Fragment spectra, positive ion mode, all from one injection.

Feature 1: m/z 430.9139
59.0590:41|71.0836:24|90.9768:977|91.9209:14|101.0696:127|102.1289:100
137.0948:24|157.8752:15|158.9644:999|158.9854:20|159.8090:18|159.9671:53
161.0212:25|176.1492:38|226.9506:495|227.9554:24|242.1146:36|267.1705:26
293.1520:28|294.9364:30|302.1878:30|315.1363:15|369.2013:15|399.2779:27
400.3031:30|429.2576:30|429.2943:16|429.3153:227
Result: Probably not a sample metabolite as such: salt cluster ion, C6H6O12Na7+. Confidence 0.84. It comes off at 1512 s.

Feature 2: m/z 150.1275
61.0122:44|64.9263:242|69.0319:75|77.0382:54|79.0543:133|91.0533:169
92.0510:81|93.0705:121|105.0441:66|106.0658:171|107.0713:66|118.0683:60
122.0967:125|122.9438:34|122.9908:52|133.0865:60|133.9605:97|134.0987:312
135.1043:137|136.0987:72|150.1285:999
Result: The ion is C10H16N+. This scan alone may not settle the call. It comes off at 1513 s.

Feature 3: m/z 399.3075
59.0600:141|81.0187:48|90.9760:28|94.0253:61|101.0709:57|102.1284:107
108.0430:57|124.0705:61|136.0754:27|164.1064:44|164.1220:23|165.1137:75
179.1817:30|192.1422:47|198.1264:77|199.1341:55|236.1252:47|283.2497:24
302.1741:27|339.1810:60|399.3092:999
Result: Small ions: 165.1137 C8H13N4+, 102.1284 C6H16N+, 101.0709 C4H9N2O+, 59.0600 C2H7N2+. No confident formula. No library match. It comes off at 1510 s.

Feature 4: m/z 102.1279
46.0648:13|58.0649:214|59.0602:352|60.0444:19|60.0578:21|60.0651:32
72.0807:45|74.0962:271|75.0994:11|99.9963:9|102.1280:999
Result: The ion is C6H16N+. Confidence 1.00. It comes off at 1512 s.
Assigned peaks: 58.0649 C3H8N+ (loss of C3H8); 72.0807 C4H10N+ (loss of C2H6); 74.0962 C4H12N+ (loss of C2H4); 102.1280 C6H16N+ (precursor)

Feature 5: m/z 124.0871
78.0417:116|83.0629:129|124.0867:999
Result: The ion is C6H10N3+. This scan alone may not settle the call. It comes off at 1509 s.

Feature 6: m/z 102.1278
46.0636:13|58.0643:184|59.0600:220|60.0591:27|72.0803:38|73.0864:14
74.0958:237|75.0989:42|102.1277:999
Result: [M+H]+ of C6H15N, probably Triethylamine, CCN(CC)CC. This scan alone may not settle the call. Confidence 0.76. It comes off at 1512 s.
Assigned peaks: 58.0643 C3H8N+ (loss of C3H8); 72.0803 C4H10N+ (loss of C2H6); 74.0958 C4H12N+ (loss of C2H4); 102.1277 C6H16N+ (precursor)
Chance of each structure for C6H15N [M+H]+: Triethylamine, CCN(CC)CC (76%); something else (24%)

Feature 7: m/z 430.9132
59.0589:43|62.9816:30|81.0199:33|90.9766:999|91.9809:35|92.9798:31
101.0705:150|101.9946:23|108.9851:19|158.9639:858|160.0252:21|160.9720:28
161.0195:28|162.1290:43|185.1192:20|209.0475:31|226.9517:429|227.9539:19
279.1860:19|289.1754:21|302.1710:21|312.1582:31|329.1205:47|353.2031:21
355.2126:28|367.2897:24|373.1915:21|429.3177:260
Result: Probably not a sample metabolite as such: salt cluster ion, C6H6O12Na7+. Confidence 0.84. It comes off at 1512 s.

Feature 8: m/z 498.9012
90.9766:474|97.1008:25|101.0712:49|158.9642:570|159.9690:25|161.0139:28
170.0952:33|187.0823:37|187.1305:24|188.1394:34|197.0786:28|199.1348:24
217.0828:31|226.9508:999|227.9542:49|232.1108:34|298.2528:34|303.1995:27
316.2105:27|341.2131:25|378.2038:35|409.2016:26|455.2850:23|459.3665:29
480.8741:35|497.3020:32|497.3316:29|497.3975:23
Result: Probably not a sample metabolite as such: salt cluster ion, C7H3O10F6Na6+. Confidence 0.96. It comes off at 1511 s.

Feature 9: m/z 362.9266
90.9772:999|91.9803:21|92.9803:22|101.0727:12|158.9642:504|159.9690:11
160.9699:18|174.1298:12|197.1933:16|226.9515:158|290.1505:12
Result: Probably not a sample metabolite as such: salt cluster ion, C5H5O10Na6+. Confidence 0.94. It comes off at 1511 s.

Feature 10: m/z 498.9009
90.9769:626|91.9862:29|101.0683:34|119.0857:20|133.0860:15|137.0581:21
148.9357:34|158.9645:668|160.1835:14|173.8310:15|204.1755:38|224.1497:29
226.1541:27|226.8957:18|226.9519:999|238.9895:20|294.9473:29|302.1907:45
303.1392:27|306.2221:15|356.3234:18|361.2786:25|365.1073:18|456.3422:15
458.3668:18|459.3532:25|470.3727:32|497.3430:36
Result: Probably not a sample metabolite as such: salt cluster ion, C7H3O10F6Na6+. Confidence 0.96. It comes off at 1510 s.

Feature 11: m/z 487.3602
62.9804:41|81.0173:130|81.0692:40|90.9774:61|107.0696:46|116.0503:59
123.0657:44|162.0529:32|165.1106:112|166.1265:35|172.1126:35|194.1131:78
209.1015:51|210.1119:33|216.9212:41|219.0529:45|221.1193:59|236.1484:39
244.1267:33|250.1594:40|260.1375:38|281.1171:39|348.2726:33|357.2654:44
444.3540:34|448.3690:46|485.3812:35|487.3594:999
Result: Precursor loses HNCO to 444.3540. Small ions: 172.1126 C12H14N+. No confident formula. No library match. It comes off at 1510 s.

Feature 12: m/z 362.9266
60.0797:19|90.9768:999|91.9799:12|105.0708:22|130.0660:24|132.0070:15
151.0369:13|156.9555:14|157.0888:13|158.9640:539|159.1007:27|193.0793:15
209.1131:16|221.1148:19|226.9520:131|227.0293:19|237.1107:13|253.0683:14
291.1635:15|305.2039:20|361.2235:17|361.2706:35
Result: Reads as inorganic or metal-containing ion. Confidence 0.80. It comes off at 1510 s.

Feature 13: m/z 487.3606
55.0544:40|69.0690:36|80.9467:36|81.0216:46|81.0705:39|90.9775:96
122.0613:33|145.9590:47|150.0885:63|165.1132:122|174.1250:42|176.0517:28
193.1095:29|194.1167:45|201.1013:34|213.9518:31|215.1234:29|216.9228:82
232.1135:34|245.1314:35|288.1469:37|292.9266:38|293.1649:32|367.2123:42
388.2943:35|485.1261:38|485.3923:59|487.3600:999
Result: Small ions: 81.0705 C6H9+, 55.0544 C4H7+. No confident formula. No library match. It comes off at 1511 s.

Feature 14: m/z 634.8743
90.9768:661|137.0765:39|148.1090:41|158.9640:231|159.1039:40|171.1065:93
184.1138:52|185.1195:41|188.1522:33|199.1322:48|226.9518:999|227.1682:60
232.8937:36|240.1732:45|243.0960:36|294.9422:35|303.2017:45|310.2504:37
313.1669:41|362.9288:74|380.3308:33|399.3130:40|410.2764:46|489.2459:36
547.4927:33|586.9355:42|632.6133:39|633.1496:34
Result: Reads as inorganic or metal-containing ion. Confidence 0.80. It comes off at 1511 s.

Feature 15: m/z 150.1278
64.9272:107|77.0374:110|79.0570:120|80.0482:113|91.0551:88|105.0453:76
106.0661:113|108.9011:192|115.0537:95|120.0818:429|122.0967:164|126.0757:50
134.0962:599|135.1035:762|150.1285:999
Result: The ion is C10H16N+. This scan alone may not settle the call. Confidence 0.98. It comes off at 1511 s.
Assigned peaks: 91.0551 C7H7+ (loss of C3H9N); 106.0661 C7H8N+ (loss of C3H8); 120.0818 C8H10N+ (loss of C2H6); 122.0967 C8H12N+ (loss of C2H4); 134.0962 C9H12N+ (loss of CH4); 135.1035 C9H13N+•; 150.1285 C10H16N+ (precursor)

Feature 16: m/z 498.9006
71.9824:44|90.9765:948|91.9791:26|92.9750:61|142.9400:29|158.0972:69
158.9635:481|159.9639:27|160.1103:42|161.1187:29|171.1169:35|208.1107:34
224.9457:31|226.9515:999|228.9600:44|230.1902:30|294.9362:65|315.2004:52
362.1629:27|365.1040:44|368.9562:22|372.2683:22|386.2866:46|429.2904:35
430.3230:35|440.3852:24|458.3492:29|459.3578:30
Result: Probably not a sample metabolite as such: salt cluster ion, C7H3O10F6Na6+. Confidence 0.96. It comes off at 1513 s.

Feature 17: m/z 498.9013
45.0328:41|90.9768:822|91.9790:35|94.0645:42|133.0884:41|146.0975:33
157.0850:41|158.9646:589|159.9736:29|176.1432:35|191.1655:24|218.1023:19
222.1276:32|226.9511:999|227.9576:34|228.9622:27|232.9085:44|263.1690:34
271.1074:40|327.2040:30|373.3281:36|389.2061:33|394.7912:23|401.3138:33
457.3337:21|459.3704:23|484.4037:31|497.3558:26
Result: Probably not a sample metabolite as such: salt cluster ion, C7H3O10F6Na6+. Confidence 0.96. It comes off at 1511 s.

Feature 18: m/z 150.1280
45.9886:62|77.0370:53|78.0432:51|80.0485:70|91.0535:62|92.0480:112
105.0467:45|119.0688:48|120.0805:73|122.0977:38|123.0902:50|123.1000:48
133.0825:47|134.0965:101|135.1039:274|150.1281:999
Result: Best ion formula, uncertain: C10H16N+. It comes off at 1512 s.

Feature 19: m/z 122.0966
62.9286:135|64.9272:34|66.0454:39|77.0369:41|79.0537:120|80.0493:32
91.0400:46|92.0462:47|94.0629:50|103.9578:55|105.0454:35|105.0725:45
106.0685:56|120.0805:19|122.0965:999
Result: The ion is C8H12N+. This scan alone may not settle the call. It comes off at 1510 s.

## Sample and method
Sample origin: Pseudomonas aeruginosa
MS platform: timsTOF Pro
Sample metadata: strain: isolate CH2682; method: reversed-phase C18 LC-MS, ESI positive, timsTOF Pro; medium: LB medium; extract: methanol; time: grown to OD600 about 2; material: bacterial cell pellet
Data set: Pseudomonas aeruginosa clinical isolates
Repository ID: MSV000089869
